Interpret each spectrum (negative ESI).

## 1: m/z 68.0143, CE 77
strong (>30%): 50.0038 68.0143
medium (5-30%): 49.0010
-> Neutral losses: H2O to 50.0038. C3H2NO-; most likely C3H3NO as [M-H]-. No structure assigned. This scan alone may not settle the call. Estimated probability 0.85. tR 4.5 min.

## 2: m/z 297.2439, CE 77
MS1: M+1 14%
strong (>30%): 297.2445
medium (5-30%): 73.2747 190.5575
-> Tentative composition C18H33O3-. This scan alone may not settle the call. tR 6.8 min.

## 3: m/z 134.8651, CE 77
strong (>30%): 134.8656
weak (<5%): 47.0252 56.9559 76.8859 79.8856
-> Likely inorganic or metal-containing ion. Estimated probability 0.65. tR 5.4 min.

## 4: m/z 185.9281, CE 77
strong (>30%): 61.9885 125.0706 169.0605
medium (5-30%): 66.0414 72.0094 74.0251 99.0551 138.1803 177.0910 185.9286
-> No formula scored well. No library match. The spectrum may be mixed. tR 7.4 min.

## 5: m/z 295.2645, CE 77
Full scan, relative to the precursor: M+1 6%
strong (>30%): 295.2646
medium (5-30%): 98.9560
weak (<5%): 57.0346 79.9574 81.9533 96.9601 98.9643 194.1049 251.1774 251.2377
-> Assigned ions: 251.2377 C17H31O-, 57.0346 C3H5O-. Tentative composition C19H35O2-. May be an in-source fragment. tR 0.8 min.

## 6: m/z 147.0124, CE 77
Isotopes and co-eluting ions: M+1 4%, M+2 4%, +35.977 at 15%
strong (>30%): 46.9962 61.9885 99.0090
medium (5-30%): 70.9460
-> Neutral losses: CH4S to 99.0090. Fragment formulas: 99.0090 C4H3O3-, 46.9962 CH3S-. Tentative composition C5H7O3S-. Estimated probability 0.78. tR 2.0 min.

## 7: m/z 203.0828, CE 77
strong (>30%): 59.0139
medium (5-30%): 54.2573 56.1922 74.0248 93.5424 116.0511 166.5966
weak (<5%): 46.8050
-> C11H11N2O2-; most likely C11H12N2O2 as [M-H]-. No structure assigned. Estimated probability 0.96. The spectrum may be mixed. tR 5.9 min.
Candidates for C11H12N2O2 [M-H]-, with the chance of each: Tryptophan, NC(Cc1c[nH]c2ccccc12)C(=O)O 10% | other 90%

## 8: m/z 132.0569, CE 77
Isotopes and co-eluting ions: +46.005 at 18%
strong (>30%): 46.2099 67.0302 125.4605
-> Ion formula C7H6N3-; adduct and structure open. This scan alone may not settle the call. Much of the strong signal is not assigned to this ion. tR 4.6 min.

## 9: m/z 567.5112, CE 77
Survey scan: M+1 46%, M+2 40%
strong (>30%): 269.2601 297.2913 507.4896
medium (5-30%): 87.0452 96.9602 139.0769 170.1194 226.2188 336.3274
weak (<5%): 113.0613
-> Neutral losses: C2H4O2 to 507.4896. Peaks explained: 507.4896 C32H63N2O2-, 297.2913 C18H37N2O-, 269.2601 C16H33N2O-. C34H67N2O4-; most likely C32H64N2O2 as [M+CH3COO]-. No structure assigned. Class: Fatty Acyls. Estimated probability 0.88. tR 0.7 min.
Candidates for C32H64N2O2 [M+CH3COO]-, with the chance of each: N-[2-(tetradecanoylamino)ethyl]hexadecanamide, CCCCCCCCCCCCCCCC(=O)NCCNC(=O)CCCCCCCCCCCCC 48% | N-[4-(tetradecanoylamino)butyl]tetradecanamide, CCCCCCCCCCCCCC(=O)NCCCCNC(=O)CCCCCCCCCCCCC 3% | other 49%

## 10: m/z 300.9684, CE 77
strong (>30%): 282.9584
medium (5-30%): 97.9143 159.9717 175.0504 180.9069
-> Neutral losses: H2O to 282.9584. Tentative formulas, best first: C12H7Cl2O5- (58% of fragment height). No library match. tR 7.5 min.

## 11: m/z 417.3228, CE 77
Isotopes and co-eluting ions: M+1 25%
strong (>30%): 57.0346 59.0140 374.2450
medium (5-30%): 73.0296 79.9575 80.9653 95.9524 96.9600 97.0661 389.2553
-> No formula scored well. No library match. tR 0.7 min.

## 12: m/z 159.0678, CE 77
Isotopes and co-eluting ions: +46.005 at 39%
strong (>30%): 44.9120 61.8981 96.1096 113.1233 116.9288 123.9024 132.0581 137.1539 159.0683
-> Neutral losses: HCN to 132.0581. Ion formula C8H7N4-; adduct and structure open. This scan alone may not settle the call. Much of the strong signal is not assigned to this ion. tR 1.3 min.

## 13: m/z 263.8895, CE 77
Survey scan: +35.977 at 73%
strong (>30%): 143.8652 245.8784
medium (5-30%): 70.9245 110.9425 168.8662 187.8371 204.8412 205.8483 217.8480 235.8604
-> Likely inorganic or metal-containing ion. Estimated probability 0.80. tR 7.4 min.

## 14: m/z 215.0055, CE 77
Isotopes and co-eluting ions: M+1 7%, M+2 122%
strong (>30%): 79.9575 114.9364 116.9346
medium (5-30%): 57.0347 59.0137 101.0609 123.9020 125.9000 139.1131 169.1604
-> Likely inorganic or metal-containing ion. Estimated probability 0.80. tR 1.6 min.

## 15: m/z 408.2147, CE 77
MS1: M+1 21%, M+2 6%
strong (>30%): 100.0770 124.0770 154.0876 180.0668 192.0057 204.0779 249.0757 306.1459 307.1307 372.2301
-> Tentative formulas, best first: C20H30N3O6- (92% of fragment height). If right, neutral C20H31N3O6, [M-H]-. Assuming C20H30N3O6-: assigned ions: 307.1307 C15H19N2O5-, 306.1459 C15H20N3O4-, 154.0876 C8H12NO2-, 100.0770 C5H10NO-. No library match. tR 0.7 min.

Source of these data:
Source: Escherichia coli
Acquired on: Thermo Orbitrap Exploris 240
This injection: time: 2 h; dose: 4x MIC; material: bacterial cell pellet; strain: clinical isolate
Dataset: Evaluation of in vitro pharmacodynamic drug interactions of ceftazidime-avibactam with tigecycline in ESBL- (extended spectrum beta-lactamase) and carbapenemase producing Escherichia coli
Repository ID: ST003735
